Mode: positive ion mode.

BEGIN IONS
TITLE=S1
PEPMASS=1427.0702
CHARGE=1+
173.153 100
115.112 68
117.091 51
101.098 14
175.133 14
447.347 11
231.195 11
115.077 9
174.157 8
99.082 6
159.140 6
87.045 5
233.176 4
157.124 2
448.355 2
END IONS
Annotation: Low-mass fragments fit 117.091 C6H13O2+, 115.112 C7H15O+. Eluted at 449 s.

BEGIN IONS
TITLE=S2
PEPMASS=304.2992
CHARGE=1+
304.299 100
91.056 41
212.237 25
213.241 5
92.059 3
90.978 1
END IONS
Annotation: Ion formula C21H38N+; adduct and structure open. A better scan would help confirm this. Eluted at 449 s.

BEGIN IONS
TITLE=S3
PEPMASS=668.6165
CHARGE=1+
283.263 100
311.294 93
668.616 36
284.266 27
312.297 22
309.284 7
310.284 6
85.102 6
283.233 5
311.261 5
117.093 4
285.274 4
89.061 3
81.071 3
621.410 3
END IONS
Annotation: Candidate ion formulas, none certain: C41H82NO5+ (38% of fragment height). Eluted at 451 s.

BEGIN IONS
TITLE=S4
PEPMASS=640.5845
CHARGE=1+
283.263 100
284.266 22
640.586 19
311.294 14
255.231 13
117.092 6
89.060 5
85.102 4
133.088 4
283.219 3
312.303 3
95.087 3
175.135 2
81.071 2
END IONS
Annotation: Tentative composition C39H78NO5+. Eluted at 451 s.
Annotated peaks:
m/z 255.231 C16H31O2+
m/z 283.263 C18H35O2+
m/z 311.294 C20H39O2+
m/z 640.586 C39H78NO5+ (precursor)

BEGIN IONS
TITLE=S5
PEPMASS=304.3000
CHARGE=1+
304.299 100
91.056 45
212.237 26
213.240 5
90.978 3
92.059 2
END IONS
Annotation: Ion formula C21H38N+; adduct and structure open. A better scan would help confirm this. Eluted at 455 s.

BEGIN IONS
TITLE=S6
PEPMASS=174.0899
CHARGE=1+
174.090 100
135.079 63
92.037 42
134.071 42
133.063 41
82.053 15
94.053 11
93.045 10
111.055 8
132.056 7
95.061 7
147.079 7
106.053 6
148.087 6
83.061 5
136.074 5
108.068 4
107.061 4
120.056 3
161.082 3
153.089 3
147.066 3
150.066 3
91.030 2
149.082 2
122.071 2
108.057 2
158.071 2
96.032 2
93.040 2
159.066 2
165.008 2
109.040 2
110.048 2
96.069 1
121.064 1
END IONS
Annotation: Losses from the precursor: HCN to 147.079. Low-mass fragments fit 134.071 C7H8N3+, 132.056 C7H6N3+, 120.056 C6H6N3+, 107.061 C6H7N2+, 95.061 C5H7N2+. Eluted at 456 s.

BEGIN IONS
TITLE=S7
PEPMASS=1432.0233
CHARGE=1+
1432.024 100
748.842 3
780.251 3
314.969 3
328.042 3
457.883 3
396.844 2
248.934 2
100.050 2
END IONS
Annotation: Tentative composition C77H150NaO17P2+. Eluted at 457 s.

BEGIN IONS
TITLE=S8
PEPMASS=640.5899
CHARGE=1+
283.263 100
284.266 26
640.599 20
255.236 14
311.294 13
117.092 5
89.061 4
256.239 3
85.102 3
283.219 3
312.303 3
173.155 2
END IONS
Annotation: Tentative composition C39H78NO5+. Eluted at 457 s.
Annotated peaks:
m/z 117.092 C6H13O2+
m/z 283.263 C18H35O2+
m/z 311.294 C20H39O2+

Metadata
Source given for the study: environmental samples
Acquired on: Q Exactive
Preparation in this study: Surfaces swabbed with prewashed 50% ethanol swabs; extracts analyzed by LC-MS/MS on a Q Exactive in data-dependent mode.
This injection: material: surface swab; extract: 50% ethanol swab; setting: roommates apartment
Study: MS Human Habitat Group 4
